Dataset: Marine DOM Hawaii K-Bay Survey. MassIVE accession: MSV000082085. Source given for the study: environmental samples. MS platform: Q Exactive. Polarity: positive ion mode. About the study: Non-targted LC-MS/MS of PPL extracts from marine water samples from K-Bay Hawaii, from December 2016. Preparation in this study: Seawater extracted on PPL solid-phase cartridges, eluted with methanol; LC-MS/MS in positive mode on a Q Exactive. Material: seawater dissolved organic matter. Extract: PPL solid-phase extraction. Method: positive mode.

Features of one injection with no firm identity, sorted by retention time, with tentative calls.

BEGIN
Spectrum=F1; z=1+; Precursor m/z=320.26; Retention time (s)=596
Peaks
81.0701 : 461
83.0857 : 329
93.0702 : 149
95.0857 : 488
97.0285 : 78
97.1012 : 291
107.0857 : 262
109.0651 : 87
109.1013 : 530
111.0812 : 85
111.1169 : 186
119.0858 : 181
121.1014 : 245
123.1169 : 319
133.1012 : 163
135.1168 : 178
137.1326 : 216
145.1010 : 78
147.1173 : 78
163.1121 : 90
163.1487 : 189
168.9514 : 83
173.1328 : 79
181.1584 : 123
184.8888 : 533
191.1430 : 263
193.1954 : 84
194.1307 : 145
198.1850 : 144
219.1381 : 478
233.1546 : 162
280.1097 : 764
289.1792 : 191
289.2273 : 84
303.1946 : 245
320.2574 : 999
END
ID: Fragments with one fitting formula: 173.1328 C13H17+, 163.1487 C12H19+, 147.1173 C11H15+, 145.1010 C11H13+, 137.1326 C10H17+, 135.1168 C10H15+, 133.1012 C10H13+, 123.1169 C9H15+, 121.1014 C9H13+, 119.0858 C9H11+, 111.1169 C8H15+, 111.0812 C7H11O+, 109.1013 C8H13+, 107.0857 C8H11+, 97.1012 C7H13+, 95.0857 C7H11+, 93.0702 C7H9+, 83.0857 C6H11+, 81.0701 C6H9+.

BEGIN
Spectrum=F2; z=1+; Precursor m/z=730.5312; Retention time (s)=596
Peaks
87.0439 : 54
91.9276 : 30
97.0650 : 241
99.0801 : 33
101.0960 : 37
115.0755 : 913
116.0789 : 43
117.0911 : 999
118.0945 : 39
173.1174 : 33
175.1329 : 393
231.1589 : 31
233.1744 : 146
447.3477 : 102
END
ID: Fragments with one fitting formula: 87.0439 C4H7O2+.

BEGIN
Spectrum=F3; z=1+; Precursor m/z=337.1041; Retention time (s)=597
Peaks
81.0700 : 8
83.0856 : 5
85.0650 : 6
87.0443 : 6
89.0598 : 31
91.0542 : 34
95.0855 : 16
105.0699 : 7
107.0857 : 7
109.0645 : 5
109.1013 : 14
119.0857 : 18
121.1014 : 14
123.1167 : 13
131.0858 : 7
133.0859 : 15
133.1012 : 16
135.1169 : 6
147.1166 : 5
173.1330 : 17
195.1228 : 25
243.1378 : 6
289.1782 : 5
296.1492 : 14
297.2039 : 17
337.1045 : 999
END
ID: Fragments with one fitting formula: 147.1166 C11H15+, 135.1169 C10H15+, 133.1012 C10H13+, 131.0858 C10H11+, 123.1167 C9H15+, 121.1014 C9H13+, 119.0857 C9H11+, 109.1013 C8H13+, 107.0857 C8H11+, 105.0699 C8H9+, 95.0855 C7H11+, 91.0542 C7H7+, 89.0598 C4H9O2+, 87.0443 C4H7O2+, 83.0856 C6H11+, 81.0700 C6H9+. Commonly read as 91.0542 (benzyl or tropylium), 89.0598 (polyethylene glycol unit), though other structures fit.

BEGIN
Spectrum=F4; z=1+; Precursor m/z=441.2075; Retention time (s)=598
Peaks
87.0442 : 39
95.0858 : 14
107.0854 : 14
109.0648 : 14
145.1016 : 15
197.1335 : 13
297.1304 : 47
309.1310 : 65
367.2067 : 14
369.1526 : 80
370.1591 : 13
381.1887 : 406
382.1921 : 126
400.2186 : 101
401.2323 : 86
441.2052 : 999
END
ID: Fragments with one fitting formula: 87.0442 C4H7O2+.

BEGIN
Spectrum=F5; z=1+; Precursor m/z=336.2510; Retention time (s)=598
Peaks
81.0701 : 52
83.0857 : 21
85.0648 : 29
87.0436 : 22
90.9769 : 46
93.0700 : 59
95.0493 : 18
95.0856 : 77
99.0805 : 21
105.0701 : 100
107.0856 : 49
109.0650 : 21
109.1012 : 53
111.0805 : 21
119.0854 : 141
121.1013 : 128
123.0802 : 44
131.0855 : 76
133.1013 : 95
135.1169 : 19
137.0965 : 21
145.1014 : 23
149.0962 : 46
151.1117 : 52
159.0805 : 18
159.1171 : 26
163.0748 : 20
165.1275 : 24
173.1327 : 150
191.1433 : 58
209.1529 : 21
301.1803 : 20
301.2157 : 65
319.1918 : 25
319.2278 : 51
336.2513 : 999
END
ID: Fragments with one fitting formula: 135.1169 C10H15+, 133.1013 C10H13+, 131.0855 C10H11+, 121.1013 C9H13+, 119.0854 C9H11+, 109.1012 C8H13+, 107.0856 C8H11+, 105.0701 C8H9+, 95.0856 C7H11+, 93.0700 C7H9+, 87.0436 C4H7O2+, 83.0857 C6H11+, 81.0701 C6H9+.

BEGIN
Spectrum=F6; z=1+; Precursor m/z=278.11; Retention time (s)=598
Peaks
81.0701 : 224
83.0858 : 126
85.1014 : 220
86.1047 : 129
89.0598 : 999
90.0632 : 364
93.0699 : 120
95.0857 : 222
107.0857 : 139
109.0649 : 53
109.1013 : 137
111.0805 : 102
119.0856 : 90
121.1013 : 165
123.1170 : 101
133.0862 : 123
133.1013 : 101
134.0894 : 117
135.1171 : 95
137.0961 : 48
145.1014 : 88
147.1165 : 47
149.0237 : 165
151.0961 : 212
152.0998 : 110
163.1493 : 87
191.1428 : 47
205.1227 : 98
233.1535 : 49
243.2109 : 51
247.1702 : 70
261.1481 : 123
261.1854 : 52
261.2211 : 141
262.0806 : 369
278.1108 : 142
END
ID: Fragments with one fitting formula: 95.0857 C7H11+, 93.0699 C7H9+, 89.0598 C4H9O2+, 85.1014 C6H13+, 83.0858 C6H11+, 81.0701 C6H9+. Commonly read as 89.0598 (polyethylene glycol unit), though other structures fit.

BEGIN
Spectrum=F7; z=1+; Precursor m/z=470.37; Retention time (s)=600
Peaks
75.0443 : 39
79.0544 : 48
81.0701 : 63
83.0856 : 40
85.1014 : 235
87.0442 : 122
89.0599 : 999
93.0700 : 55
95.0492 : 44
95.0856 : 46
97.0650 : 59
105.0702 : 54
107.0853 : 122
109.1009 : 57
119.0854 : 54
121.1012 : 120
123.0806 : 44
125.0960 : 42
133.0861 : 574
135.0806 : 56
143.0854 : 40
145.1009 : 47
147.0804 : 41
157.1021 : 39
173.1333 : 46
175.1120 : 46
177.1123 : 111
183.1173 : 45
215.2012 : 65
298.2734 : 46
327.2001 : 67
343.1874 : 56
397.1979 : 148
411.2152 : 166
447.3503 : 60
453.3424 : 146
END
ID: Fragments with one fitting formula: 121.1012 C9H13+, 119.0854 C9H11+, 109.1009 C8H13+, 107.0853 C8H11+, 105.0702 C8H9+, 93.0700 C7H9+, 89.0599 C4H9O2+, 87.0442 C4H7O2+, 85.1014 C6H13+, 81.0701 C6H9+. Commonly read as 89.0599 (polyethylene glycol unit), though other structures fit.

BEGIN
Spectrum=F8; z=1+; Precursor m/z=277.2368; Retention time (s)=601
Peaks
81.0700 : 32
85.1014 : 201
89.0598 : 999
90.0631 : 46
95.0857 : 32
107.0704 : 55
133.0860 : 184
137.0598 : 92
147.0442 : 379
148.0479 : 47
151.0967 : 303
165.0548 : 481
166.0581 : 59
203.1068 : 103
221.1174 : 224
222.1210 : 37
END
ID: Fragments with one fitting formula: 107.0704 C4H11O3+, 89.0598 C4H9O2+, 85.1014 C6H13+. Commonly read as 89.0598 (polyethylene glycol unit), though other structures fit.

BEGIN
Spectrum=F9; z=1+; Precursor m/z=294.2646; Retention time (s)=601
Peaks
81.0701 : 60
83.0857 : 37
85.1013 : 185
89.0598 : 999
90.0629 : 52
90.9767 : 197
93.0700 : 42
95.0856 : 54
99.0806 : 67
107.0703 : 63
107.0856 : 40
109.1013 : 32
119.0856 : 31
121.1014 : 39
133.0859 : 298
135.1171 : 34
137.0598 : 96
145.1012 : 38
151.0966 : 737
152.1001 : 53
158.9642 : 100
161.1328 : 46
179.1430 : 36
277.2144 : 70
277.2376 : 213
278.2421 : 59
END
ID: Fragments with one fitting formula: 107.0703 C4H11O3+, 89.0598 C4H9O2+, 85.1013 C6H13+, 81.0701 C6H9+. Commonly read as 89.0598 (polyethylene glycol unit), though other structures fit.

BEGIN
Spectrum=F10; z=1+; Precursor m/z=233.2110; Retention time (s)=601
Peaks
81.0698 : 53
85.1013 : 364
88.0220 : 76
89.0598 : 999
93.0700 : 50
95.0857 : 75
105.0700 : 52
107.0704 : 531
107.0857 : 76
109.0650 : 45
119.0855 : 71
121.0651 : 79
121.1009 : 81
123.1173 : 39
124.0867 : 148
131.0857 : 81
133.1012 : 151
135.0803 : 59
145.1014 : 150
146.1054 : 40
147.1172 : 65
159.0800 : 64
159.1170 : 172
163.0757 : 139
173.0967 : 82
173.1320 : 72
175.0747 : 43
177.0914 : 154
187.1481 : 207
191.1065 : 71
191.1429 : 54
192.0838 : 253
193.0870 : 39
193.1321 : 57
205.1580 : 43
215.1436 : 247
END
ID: Fragments with one fitting formula: 107.0704 C4H11O3+, 89.0598 C4H9O2+, 85.1013 C6H13+. Commonly read as 89.0598 (polyethylene glycol unit), though other structures fit.

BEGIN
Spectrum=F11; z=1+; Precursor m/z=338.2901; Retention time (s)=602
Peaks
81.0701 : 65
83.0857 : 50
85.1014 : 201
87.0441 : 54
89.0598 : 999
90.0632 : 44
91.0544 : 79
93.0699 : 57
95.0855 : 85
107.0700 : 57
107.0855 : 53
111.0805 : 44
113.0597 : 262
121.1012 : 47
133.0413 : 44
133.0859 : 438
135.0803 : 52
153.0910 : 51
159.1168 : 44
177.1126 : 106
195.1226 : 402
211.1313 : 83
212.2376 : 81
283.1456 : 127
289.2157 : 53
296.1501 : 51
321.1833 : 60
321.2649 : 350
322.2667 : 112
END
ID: Fragments with one fitting formula: 107.0855 C8H11+, 107.0700 C4H11O3+, 95.0855 C7H11+, 93.0699 C7H9+, 91.0544 C7H7+, 89.0598 C4H9O2+, 87.0441 C4H7O2+, 85.1014 C6H13+, 81.0701 C6H9+. Commonly read as 89.0598 (polyethylene glycol unit), though other structures fit.

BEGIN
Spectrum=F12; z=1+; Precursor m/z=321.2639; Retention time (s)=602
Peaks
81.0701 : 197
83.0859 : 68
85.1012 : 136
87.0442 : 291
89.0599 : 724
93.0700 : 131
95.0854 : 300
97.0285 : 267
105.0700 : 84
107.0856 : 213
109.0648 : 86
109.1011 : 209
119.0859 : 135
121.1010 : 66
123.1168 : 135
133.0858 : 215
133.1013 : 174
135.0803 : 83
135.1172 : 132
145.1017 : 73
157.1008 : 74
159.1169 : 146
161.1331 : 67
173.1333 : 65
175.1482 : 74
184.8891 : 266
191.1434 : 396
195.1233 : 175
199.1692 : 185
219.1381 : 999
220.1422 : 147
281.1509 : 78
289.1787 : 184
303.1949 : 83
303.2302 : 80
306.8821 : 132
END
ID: Fragments with one fitting formula: 161.1331 C12H17+, 121.1010 C9H13+, 119.0859 C9H11+, 109.1011 C8H13+, 107.0856 C8H11+, 105.0700 C8H9+, 95.0854 C7H11+, 93.0700 C7H9+, 89.0599 C4H9O2+, 87.0442 C4H7O2+, 85.1012 C6H13+, 83.0859 C6H11+, 81.0701 C6H9+. Commonly read as 89.0599 (polyethylene glycol unit), though other structures fit.

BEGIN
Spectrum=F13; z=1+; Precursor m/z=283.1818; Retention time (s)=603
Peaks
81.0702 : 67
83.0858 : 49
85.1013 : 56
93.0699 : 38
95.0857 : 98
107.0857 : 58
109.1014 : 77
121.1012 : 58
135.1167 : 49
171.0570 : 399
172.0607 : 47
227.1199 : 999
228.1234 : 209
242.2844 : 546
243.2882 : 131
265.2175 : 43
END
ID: Fragments with one fitting formula: 121.1012 C9H13+, 109.1014 C8H13+, 107.0857 C8H11+, 95.0857 C7H11+, 85.1013 C6H13+, 81.0702 C6H9+.

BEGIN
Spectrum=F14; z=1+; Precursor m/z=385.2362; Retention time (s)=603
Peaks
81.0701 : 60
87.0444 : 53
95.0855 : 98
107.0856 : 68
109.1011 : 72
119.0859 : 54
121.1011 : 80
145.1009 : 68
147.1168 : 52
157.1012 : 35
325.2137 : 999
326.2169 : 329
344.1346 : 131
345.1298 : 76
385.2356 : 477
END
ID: Fragments with one fitting formula: 147.1168 C11H15+, 145.1009 C11H13+, 121.1011 C9H13+, 119.0859 C9H11+, 109.1011 C8H13+, 107.0856 C8H11+, 95.0855 C7H11+, 87.0444 C4H7O2+, 81.0701 C6H9+.

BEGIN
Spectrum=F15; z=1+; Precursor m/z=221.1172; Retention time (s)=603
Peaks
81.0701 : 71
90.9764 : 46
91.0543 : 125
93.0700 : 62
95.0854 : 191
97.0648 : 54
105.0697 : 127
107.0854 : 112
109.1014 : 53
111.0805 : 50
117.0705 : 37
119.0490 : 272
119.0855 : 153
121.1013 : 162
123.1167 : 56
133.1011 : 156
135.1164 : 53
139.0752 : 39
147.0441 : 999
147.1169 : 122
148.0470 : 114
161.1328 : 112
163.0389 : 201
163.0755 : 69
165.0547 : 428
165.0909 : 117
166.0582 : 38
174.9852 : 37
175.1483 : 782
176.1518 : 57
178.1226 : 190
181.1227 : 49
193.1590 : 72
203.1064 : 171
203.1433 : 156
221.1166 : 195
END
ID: Fragments with one fitting formula: 161.1328 C12H17+, 147.1169 C11H15+, 135.1164 C10H15+, 133.1011 C10H13+, 123.1167 C9H15+, 121.1013 C9H13+, 119.0855 C9H11+, 109.1014 C8H13+, 107.0854 C8H11+, 105.0697 C8H9+, 95.0854 C7H11+, 93.0700 C7H9+, 91.0543 C7H7+, 81.0701 C6H9+.

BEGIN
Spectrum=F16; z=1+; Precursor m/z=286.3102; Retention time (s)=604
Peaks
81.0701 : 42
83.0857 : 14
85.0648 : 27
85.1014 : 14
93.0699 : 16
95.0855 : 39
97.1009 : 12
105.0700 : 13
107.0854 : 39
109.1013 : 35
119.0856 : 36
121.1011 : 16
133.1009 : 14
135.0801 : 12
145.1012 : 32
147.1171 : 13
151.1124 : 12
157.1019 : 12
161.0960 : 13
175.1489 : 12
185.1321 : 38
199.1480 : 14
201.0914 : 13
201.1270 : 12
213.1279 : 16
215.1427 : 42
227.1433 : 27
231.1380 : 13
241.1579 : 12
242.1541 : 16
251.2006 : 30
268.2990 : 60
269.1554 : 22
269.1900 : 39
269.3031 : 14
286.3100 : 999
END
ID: Fragments with one fitting formula: 85.1014 C6H13+, 83.0857 C6H11+, 81.0701 C6H9+.
